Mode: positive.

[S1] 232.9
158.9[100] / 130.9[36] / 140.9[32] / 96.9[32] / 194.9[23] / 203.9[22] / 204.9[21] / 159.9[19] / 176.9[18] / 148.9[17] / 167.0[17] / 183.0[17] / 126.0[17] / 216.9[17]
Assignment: Likely inorganic or metal-containing ion. Estimated probability 0.65. Observed at 796 s.

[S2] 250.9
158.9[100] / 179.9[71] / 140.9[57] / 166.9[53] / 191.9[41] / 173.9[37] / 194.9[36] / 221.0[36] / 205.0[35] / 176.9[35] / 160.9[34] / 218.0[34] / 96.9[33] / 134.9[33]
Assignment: Likely inorganic or metal-containing ion. Estimated probability 0.65. Observed at 797 s.

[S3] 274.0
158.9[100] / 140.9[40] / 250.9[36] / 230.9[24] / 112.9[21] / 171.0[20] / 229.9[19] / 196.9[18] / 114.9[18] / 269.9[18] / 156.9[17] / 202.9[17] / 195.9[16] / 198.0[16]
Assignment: Likely inorganic or metal-containing ion. Estimated probability 0.65. Observed at 799 s.

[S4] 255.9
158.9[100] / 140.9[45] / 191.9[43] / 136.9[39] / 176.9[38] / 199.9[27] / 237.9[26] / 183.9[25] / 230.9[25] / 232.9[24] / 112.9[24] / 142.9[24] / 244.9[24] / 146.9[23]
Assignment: Likely inorganic or metal-containing ion. Estimated probability 0.65. Observed at 799 s.

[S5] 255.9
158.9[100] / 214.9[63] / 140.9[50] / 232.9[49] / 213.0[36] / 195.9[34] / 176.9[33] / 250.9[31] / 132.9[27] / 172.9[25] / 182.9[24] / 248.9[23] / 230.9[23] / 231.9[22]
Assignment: Likely inorganic or metal-containing ion. Estimated probability 0.65. Observed at 800 s.

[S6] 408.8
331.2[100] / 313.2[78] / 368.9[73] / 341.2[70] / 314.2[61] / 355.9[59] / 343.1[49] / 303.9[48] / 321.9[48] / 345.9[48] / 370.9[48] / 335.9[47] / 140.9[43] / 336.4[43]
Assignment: Likely inorganic or metal-containing ion. Estimated probability 0.65. Observed at 801 s.

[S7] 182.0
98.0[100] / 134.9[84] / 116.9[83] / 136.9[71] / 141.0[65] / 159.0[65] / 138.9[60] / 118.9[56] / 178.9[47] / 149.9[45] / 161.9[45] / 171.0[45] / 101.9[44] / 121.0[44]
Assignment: Likely inorganic or metal-containing ion. Estimated probability 0.65. Observed at 806 s.

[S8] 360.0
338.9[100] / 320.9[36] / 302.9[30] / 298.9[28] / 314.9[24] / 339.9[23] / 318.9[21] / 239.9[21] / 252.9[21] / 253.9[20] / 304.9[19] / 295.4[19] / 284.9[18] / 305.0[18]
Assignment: Likely inorganic or metal-containing ion. Estimated probability 0.65. Observed at 808 s.

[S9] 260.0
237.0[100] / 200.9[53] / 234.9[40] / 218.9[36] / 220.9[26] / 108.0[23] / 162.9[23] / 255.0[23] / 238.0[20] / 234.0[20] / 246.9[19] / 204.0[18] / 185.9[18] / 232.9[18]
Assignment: Likely inorganic or metal-containing ion. Estimated probability 0.65. Observed at 809 s.

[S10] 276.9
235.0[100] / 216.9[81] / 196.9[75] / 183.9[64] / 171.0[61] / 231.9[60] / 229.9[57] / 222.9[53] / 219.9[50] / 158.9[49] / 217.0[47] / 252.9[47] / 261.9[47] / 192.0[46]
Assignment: Likely inorganic or metal-containing ion. Estimated probability 0.65. Observed at 810 s.

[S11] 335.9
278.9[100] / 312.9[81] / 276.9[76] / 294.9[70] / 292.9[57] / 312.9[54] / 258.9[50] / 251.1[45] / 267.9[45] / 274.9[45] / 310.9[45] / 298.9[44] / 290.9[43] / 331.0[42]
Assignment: Likely inorganic or metal-containing ion. Estimated probability 0.65. Observed at 810 s.

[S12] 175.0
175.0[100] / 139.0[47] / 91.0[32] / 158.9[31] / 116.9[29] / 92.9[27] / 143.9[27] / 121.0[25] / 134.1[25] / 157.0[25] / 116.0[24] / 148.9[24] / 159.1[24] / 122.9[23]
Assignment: Likely inorganic or metal-containing ion. Estimated probability 0.65. Observed at 815 s.

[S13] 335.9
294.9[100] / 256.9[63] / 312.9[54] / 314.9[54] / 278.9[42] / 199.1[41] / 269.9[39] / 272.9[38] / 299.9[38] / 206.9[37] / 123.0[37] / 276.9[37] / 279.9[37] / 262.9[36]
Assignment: Likely inorganic or metal-containing ion. Estimated probability 0.65. Observed at 815 s.

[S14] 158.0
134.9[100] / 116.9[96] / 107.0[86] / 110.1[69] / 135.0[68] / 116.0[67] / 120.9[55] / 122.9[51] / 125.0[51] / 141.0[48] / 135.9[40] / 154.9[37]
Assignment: Likely inorganic or metal-containing ion. Estimated probability 0.65. Observed at 815 s.

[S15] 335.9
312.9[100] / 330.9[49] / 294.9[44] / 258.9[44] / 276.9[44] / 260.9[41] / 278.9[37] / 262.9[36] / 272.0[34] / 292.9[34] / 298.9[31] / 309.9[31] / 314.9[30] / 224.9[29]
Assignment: Likely inorganic or metal-containing ion. Estimated probability 0.65. Observed at 817 s.

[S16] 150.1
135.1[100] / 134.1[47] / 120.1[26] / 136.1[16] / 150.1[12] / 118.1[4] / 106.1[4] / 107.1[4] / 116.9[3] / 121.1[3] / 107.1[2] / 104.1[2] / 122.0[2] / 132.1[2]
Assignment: Ion formula probably C10H16N+. This scan alone may not settle the call. Estimated probability 0.69. Observed at 818 s.

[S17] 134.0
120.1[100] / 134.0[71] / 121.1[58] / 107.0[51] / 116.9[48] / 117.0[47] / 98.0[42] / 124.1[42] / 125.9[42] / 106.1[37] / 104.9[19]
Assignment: Likely inorganic or metal-containing ion. This scan alone may not settle the call. Estimated probability 0.67. Observed at 819 s.

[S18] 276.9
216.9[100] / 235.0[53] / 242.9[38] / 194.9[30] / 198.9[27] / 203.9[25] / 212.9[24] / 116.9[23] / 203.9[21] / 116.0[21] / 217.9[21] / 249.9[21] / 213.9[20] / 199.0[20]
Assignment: Likely inorganic or metal-containing ion. Estimated probability 0.65. Observed at 819 s.

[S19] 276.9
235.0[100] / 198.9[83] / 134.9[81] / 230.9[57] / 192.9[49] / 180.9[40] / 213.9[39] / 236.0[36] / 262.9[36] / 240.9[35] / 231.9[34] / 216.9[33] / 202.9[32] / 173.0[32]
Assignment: Likely inorganic or metal-containing ion. Estimated probability 0.65. Observed at 822 s.

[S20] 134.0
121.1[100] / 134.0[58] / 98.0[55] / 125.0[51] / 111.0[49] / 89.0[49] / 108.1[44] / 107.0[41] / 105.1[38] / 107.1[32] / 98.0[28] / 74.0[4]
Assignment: Likely inorganic or metal-containing ion. This scan alone may not settle the call. Estimated probability 0.75. Observed at 828 s.

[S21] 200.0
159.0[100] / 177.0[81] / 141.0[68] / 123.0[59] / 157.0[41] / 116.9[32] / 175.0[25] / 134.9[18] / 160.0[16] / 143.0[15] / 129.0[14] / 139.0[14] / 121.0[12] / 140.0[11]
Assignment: Likely inorganic or metal-containing ion. Estimated probability 0.80. Observed at 835 s.

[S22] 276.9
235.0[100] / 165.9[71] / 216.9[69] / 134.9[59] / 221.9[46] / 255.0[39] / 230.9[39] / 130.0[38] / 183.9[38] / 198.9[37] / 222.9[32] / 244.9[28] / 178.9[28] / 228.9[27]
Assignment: Likely inorganic or metal-containing ion. Estimated probability 0.65. Observed at 835 s.

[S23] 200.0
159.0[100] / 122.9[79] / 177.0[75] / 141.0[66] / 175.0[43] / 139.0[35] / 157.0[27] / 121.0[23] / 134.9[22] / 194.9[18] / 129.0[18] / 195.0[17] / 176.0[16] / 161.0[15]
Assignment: Likely inorganic or metal-containing ion. Estimated probability 0.80. Observed at 836 s.

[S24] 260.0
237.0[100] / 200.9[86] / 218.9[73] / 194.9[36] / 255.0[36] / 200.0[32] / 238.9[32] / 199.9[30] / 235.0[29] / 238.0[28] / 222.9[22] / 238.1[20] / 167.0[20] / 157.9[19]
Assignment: Likely inorganic or metal-containing ion. Estimated probability 0.65. Observed at 837 s.

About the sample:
Organism or sample type: Homo sapiens
Acquired on: maXis
Preparation in this study: Sputum extracted sequentially with ethyl acetate then methanol, dried and redissolved in methanol. Bruker maXis qTOF, water/acetonitrile gradient with 0.1% formic acid, 840 s run, positive ion data-dependent MS/MS.
This injection: material: sputum; method: Bruker maXis qTOF, positive mode, LC-MS/MS; clinical group: cystic fibrosis; extract: ethyl acetate then methanol
Study: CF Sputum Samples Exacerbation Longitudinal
Tags: cystic fibrosis, sputum
